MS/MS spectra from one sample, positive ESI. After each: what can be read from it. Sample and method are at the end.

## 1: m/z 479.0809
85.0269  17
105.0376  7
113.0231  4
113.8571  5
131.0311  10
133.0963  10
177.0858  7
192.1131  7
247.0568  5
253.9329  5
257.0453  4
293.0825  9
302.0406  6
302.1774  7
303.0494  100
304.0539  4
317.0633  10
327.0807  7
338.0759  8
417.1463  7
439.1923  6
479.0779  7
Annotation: Tentatively Quercetin-3-O-glucuronide, O=C(O)C1OC(Oc2c(-c3ccc(O)c(O)c3)oc3cc(O)cc(O)c3c2=O)C(O)C(O)C1O or a related isomer (C21H18O13, [M+H]+). (p = 0.60). Elutes at 495 s.
Candidates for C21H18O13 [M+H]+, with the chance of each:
  Quercetin-3-O-glucuronide, O=C(O)C1OC(Oc2c(-c3ccc(O)c(O)c3)oc3cc(O)cc(O)c3c2=O)C(O)C(O)C1O (0.32)
  something else (0.68)
Fragment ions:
  479.0779 precursor
  317.0633 C16H13O7+
  303.0494 C15H11O7+
  257.0453 C14H9O5+
  113.0231 C5H5O3+

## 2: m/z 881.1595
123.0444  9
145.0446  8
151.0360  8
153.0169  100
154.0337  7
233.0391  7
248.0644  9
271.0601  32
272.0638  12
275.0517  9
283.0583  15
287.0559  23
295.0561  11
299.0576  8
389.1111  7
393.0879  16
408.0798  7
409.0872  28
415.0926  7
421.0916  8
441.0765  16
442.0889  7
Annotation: Best ion formula, uncertain: C34H41O25S+. A better scan would help confirm this. (p = 0.76). Elutes at 496 s.
Fragment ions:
  421.0916 C23H17O8+
  415.0926 C10H23O17+
  389.1111 C13H25O11S+
  299.0576 C13H15O6S+
  295.0561 C21H11S+
  287.0559 C15H11O6+
  275.0517 C18H11OS+
  271.0601 C15H11O5+
  123.0444 C7H7O2+

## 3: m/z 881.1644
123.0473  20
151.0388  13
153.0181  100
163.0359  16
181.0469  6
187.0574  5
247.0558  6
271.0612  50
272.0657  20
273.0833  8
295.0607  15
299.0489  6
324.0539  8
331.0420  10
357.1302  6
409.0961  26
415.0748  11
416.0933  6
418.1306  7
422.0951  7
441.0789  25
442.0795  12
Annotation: Best ion formula, uncertain: C34H41O25S+. A better scan would help confirm this. (p = 0.77). Elutes at 497 s.
Fragment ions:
  357.1302 C24H21OS+
  331.0420 C20H11O3S+
  295.0607 C17H11O5+
  247.0558 C17H11S+
  187.0574 C12H11S+
  153.0181 C7H5O4+
  151.0388 C8H7O3+
  123.0473 C4H11O2S+

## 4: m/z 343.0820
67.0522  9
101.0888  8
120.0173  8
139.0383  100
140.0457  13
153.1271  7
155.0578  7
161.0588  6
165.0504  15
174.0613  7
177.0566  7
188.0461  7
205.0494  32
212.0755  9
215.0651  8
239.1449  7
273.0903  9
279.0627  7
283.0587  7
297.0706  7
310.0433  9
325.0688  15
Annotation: Best ion formula, uncertain: C18H15O7+. A better scan would help confirm this. (p = 0.78). Elutes at 509 s.
Fragment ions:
  325.0688 C18H13O6+ loss of H2O
  283.0587 C16H11O5+ loss of C2H4O2
  205.0494 C11H9O4+
  161.0588 C10H9O2+
  140.0457 C7H8O3+•
  139.0383 C7H7O3+

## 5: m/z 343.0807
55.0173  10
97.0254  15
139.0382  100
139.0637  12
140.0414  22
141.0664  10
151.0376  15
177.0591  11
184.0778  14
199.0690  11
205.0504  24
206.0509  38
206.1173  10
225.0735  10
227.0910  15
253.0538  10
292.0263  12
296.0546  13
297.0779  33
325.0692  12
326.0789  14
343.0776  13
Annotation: Best ion formula, uncertain: C18H15O7+. A better scan would help confirm this. Elutes at 509 s.

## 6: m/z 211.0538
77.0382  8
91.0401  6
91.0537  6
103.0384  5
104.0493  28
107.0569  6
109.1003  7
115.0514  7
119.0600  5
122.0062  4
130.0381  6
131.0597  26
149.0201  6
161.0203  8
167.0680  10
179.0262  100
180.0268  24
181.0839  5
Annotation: Ion C9H11N2O2S+, likely [M+H]+ of C9H10N2O2S; structure open. A better scan would help confirm this. (p = 0.79). Elutes at 525 s.
Fragment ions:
  179.0262 C8H7N2OS+ loss of CH4O
  131.0597 C8H7N2+ loss of CH4O2S
  119.0600 C7H7N2+ loss of C2H4O2S
  104.0493 C7H6N+
  91.0537 C7H7+
  77.0382 C6H5+

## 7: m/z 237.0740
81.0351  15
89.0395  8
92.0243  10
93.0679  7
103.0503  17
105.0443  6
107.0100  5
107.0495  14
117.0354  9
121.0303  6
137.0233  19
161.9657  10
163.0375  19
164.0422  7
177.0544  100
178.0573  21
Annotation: Best ion formula, uncertain: C12H13O5+. A better scan would help confirm this. (p = 0.89). Elutes at 525 s.
Candidates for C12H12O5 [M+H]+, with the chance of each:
  O-acetylferulic acid, COc1cc(C=CC(=O)O)ccc1OC(C)=O (0.11)
  something else (0.89)
Fragment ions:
  177.0544 C10H9O3+ loss of C2H4O2
  137.0233 C7H5O3+
  107.0495 C7H7O+

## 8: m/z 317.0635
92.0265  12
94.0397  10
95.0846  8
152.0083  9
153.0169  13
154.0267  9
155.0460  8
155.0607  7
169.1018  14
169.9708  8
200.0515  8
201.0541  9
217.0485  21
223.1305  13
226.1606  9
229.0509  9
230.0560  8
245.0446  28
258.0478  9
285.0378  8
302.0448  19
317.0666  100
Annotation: The ion is C16H13O7+. Elutes at 526 s.

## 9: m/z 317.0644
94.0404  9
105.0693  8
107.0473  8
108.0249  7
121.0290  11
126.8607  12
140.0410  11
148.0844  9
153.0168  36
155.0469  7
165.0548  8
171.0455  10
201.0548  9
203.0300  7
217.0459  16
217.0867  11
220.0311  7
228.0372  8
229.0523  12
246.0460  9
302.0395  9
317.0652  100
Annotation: The ion is C16H13O7+. Elutes at 526 s.

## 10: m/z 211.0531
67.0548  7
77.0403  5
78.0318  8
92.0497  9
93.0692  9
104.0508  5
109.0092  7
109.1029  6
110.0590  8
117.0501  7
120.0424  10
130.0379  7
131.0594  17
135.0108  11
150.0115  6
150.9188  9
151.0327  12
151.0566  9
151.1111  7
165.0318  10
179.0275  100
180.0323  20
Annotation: Best ion formula, uncertain: C9H11N2O2S+. (p = 0.62). Elutes at 527 s.
Fragment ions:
  179.0275 C8H7N2OS+ loss of CH4O
  151.0327 C7H7N2S+ loss of C2H4O2
  131.0594 C8H7N2+ loss of CH4O2S
  110.0590 C6H8NO+
  93.0692 C7H9+
  92.0497 C6H6N+
  67.0548 C5H7+

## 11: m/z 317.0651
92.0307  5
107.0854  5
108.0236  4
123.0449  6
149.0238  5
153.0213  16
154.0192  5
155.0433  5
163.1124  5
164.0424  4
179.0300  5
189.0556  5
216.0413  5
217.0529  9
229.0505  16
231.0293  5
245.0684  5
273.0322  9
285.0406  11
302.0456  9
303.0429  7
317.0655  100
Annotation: The ion is C16H13O7+. Elutes at 527 s.

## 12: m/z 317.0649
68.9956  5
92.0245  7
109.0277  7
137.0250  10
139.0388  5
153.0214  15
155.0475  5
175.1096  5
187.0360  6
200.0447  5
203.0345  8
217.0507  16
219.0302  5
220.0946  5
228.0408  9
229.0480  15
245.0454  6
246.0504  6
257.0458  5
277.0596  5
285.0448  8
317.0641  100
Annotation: The ion is C16H13O7+. Elutes at 528 s.

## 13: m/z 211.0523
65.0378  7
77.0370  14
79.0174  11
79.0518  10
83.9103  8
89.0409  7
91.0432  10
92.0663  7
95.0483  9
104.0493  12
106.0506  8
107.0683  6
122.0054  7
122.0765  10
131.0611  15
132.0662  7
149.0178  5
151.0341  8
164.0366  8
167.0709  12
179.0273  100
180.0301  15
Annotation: Ion C9H11N2O2S+, likely [M+H]+ of C9H10N2O2S; structure open. (p = 0.80). Elutes at 530 s.
Fragment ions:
  179.0273 C8H7N2OS+ loss of CH4O
  131.0611 C8H7N2+ loss of CH4O2S
  122.0054 C6H4NS+ loss of C3H7NO2
  104.0493 C7H6N+
  95.0483 C6H7O+
  79.0174 C5H3O+
  65.0378 C5H5+

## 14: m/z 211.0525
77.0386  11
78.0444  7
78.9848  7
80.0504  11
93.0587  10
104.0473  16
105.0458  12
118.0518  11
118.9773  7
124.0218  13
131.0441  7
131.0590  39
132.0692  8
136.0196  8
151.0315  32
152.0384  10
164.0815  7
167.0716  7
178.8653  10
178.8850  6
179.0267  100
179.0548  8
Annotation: Ion C9H11N2O2S+, likely [M+H]+ of C9H10N2O2S; structure open. A better scan would help confirm this. (p = 0.78). Elutes at 531 s.
Fragment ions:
  179.0267 C8H7N2OS+ loss of CH4O
  151.0315 C7H7N2S+ loss of C2H4O2
  124.0218 C6H6NS+ loss of C3H5NO2
  118.0518 C7H6N2+•
  78.9848 CH3O2S+
  77.0386 C6H5+

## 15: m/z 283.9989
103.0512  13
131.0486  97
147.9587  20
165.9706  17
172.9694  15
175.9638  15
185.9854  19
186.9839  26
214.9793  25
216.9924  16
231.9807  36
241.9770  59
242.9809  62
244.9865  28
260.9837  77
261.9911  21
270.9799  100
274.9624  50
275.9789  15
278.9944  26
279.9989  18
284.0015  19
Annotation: Reads as inorganic or metal-containing ion. (p = 0.65). Elutes at 544 s.

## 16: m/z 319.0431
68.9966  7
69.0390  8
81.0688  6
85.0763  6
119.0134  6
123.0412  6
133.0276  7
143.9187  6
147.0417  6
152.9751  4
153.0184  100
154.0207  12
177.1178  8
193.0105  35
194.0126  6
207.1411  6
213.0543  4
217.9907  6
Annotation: Best ion formula, uncertain: C15H11O8+. (p = 0.80). Elutes at 547 s.
Fragment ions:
  213.0543 C13H9O3+
  153.0184 C7H5O4+
  133.0276 C8H5O2+
  68.9966 C3HO2+

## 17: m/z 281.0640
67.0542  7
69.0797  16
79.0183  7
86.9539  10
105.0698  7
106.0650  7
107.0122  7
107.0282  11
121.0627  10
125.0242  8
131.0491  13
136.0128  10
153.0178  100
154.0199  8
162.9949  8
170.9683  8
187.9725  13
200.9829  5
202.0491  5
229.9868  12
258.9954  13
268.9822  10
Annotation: The ion is C13H13O7+. A better scan would help confirm this. (p = 0.95). Elutes at 548 s.
Fragment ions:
  153.0178 C7H5O4+
  131.0491 C9H7O+
  105.0698 C8H9+
  79.0183 C5H3O+
  67.0542 C5H7+

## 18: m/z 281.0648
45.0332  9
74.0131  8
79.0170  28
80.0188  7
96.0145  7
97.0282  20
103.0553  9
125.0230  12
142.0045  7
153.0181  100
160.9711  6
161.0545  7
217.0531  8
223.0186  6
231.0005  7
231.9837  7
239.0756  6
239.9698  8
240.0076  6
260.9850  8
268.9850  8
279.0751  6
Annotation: Best ion formula, uncertain: C13H13O7+. (p = 0.89). Elutes at 549 s.
Fragment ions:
  160.9711 C4HO7+
  153.0181 C7H5O4+
  125.0230 C6H5O3+
  97.0282 C5H5O2+
  79.0170 C5H3O+
  45.0332 C2H5O+

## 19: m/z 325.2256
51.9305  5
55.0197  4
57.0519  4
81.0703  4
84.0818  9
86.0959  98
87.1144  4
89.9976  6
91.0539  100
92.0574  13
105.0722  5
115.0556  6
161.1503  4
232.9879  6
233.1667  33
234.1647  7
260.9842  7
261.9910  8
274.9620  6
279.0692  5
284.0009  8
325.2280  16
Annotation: The ion is C21H29N2O+. A better scan would help confirm this. (p = 0.96). Elutes at 552 s.
Fragment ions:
  325.2280 precursor
  91.0539 C7H7+
  86.0959 C5H12N+
  81.0703 C6H9+

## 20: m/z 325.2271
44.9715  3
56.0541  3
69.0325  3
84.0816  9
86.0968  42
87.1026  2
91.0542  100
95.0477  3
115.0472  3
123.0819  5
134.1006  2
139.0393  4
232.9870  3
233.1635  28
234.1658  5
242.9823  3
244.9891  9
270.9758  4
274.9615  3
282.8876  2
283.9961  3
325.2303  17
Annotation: The ion is C21H29N2O+. A better scan would help confirm this. (p = 0.98). Elutes at 552 s.
Fragment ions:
  325.2303 precursor
  233.1635 C14H21N2O+ loss of C7H8
  91.0542 C7H7+
  86.0968 C5H12N+
  84.0816 C5H10N+

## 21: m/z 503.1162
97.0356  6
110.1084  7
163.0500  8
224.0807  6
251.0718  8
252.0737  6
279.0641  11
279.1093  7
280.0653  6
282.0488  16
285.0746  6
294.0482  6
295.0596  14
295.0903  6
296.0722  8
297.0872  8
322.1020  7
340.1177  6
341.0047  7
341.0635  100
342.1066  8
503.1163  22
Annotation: Ion C24H23O12+, likely [M+H]+ of C24H22O12; structure open. (p = 0.77). Elutes at 553 s.
Candidates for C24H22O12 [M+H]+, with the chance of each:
  O=C(O)C1=CC2=C(OC3OC(CO)C(O)C(O)C3O)C(c3ccc(O)cc3)Oc3cc(O)cc(c32)O1 (0.13)
  Cc1cc2c(OC3OC(CO)C(O)C(O)C3O)c(-c3cc(O)c(O)c(O)c3)oc3cc(=O)cc(o1)c32 (0.10)
  something else (0.77)
Fragment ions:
  503.1163 precursor
  341.0635 C18H13O7+
  295.0596 C17H11O5+
  285.0746 C16H13O5+
  279.0641 C17H11O4+

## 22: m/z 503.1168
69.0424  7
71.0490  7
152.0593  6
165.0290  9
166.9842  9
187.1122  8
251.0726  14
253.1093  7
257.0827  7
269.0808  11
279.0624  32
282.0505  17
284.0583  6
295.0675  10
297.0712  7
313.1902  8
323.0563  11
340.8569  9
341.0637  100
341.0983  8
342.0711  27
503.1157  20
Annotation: Best ion formula, uncertain: C24H23O12+. A better scan would help confirm this. (p = 0.74). Elutes at 554 s.
Candidates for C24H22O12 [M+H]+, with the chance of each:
  O=C(O)C1=CC2=C(OC3OC(CO)C(O)C(O)C3O)C(c3ccc(O)cc3)Oc3cc(O)cc(c32)O1 (0.10)
  Cc1cc2c(OC3OC(CO)C(O)C(O)C3O)c(-c3cc(O)c(O)c(O)c3)oc3cc(=O)cc(o1)c32 (0.09)
  something else (0.81)
Fragment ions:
  503.1157 precursor
  342.0711 C18H14O7+•
  341.0637 C18H13O7+
  282.0505 C16H10O5+•
  269.0808 C16H13O4+
  187.1122 C13H15O+
  71.0490 C4H7O+

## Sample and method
Organism or sample type: Nepenthes x ventrata
Instrument: Bruker Daltonics maXis series
Run details: method: concentrated injection, positive mode; extract: polar (methanol buffer); treatment: fed Drosophila melanogaster; time: 72 h; material: leaf blade
Dataset: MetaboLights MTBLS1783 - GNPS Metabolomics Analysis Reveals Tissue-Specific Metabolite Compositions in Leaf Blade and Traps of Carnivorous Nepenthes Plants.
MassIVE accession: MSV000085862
